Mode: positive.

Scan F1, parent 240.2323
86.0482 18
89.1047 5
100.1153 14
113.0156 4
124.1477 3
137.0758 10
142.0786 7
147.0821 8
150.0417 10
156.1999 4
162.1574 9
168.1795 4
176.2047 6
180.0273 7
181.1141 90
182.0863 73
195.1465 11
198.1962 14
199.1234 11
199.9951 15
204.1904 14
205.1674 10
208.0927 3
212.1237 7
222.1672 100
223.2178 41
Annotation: Best ion formula, uncertain: C15H30NO+. Some main peaks are unassigned, so the spectrum may be mixed. tR 4552 s.

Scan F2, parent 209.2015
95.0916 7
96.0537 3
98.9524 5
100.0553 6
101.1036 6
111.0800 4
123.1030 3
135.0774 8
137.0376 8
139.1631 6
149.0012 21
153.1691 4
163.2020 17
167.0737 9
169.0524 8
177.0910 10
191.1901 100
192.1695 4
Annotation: Ion formula C13H25N2+; adduct and structure open. A better scan would help confirm this. tR 4525 s.

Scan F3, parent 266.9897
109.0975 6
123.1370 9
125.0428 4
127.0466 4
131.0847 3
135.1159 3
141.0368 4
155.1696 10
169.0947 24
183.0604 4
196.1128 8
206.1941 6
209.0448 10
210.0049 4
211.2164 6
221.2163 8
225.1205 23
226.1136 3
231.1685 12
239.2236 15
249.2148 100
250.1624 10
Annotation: Likely inorganic or metal-containing ion. A better scan would help confirm this. tR 4521 s.

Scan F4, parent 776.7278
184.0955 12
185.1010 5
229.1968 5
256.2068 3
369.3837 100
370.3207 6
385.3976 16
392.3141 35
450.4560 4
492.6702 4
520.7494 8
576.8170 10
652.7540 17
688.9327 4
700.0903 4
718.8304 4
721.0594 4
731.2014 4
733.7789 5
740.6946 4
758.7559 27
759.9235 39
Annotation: Best ion formula, uncertain: C53H94NO2+. A better scan would help confirm this. Some main peaks are unassigned, so the spectrum may be mixed. tR 4514 s.

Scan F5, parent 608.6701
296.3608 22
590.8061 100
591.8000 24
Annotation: Likely inorganic or metal-containing ion. A better scan would help confirm this. tR 4519 s.

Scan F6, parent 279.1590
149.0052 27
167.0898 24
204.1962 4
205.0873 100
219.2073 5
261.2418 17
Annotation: Best ion formula, uncertain: C16H23O4+. tR 4567 s.

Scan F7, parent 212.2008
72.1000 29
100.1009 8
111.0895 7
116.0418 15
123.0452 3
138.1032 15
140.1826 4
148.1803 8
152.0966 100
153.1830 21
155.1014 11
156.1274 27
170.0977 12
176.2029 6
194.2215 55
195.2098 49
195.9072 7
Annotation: Best ion formula, uncertain: C13H26NO+. Some main peaks are unassigned, so the spectrum may be mixed. tR 4543 s.

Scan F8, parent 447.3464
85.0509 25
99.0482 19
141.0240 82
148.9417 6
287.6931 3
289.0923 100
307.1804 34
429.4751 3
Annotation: Best ion formula, uncertain: C28H47O4+. A better scan would help confirm this. Some main peaks are unassigned, so the spectrum may be mixed. tR 4554 s.

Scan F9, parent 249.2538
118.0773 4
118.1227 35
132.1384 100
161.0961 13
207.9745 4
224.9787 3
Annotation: Low-mass fragments fit 132.1384 C7H18NO+, 118.1227 C6H16NO+. tR 4549 s.

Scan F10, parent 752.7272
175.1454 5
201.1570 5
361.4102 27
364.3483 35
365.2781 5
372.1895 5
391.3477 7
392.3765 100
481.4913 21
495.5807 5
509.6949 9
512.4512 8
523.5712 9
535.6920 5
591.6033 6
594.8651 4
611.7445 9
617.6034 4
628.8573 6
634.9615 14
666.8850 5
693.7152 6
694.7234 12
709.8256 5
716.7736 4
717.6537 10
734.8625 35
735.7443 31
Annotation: Best ion formula, uncertain: C51H94NO2+. Some main peaks are unassigned, so the spectrum may be mixed. tR 4559 s.

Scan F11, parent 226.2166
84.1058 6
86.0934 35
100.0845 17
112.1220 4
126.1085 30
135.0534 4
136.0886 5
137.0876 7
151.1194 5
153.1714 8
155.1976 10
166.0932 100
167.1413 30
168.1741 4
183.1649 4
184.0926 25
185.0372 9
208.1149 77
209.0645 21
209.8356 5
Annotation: Best ion formula, uncertain: C14H28NO+. A better scan would help confirm this. Some main peaks are unassigned, so the spectrum may be mixed. tR 4566 s.

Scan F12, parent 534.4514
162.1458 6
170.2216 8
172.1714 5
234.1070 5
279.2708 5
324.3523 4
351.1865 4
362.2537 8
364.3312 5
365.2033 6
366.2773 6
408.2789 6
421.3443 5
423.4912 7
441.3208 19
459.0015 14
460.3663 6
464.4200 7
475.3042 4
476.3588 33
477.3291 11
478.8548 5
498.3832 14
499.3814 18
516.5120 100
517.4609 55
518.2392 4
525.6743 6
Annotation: Best ion formula, uncertain: C33H60NO4+. tR 4583 s.

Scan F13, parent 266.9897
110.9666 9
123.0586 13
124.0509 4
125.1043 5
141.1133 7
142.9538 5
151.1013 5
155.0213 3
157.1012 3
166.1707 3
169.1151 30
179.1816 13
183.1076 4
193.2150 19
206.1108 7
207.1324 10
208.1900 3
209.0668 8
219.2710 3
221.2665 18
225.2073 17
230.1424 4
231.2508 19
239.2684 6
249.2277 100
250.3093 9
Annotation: Likely inorganic or metal-containing ion. A better scan would help confirm this. tR 4584 s.

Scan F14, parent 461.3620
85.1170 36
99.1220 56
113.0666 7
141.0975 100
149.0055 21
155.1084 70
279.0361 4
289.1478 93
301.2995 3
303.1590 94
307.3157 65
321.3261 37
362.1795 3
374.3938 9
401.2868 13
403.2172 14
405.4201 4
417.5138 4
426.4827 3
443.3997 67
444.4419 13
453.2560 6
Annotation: Best ion formula, uncertain: C29H49O4+. A better scan would help confirm this. Some main peaks are unassigned, so the spectrum may be mixed. tR 4573 s.

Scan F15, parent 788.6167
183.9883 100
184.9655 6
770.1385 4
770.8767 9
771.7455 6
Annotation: Best ion formula, uncertain: C44H87NO8P+. tR 4577 s.

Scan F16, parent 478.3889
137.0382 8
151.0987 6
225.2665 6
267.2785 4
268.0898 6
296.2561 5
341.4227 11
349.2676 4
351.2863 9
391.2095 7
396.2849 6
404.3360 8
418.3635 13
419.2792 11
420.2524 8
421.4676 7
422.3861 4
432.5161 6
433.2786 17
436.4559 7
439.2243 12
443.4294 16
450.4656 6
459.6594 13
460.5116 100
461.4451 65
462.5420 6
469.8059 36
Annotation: Best ion formula, uncertain: C29H52NO4+. A better scan would help confirm this. Some main peaks are unassigned, so the spectrum may be mixed. tR 4538 s.

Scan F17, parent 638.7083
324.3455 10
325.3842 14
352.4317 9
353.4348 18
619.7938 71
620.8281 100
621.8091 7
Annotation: Likely inorganic or metal-containing ion. tR 4515 s.

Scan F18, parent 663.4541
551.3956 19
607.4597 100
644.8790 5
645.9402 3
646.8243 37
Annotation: Ion formula C42H64O4P+; adduct and structure open. A better scan would help confirm this. tR 4564 s.

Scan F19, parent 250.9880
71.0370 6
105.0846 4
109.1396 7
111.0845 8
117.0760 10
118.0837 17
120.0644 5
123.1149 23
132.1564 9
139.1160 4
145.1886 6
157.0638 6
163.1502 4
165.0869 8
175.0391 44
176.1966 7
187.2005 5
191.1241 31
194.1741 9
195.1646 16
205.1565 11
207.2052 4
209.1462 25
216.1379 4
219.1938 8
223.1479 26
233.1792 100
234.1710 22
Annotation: Likely inorganic or metal-containing ion. A better scan would help confirm this. tR 4549 s.

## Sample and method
Organism: Homo sapiens
Mass spectrometer: LTQ Orbitrap Velos
Treatment: icMERS-CoV infection
Method: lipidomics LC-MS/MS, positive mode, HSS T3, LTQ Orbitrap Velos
Material: primary lung fibroblasts
Time: 0 h
Study: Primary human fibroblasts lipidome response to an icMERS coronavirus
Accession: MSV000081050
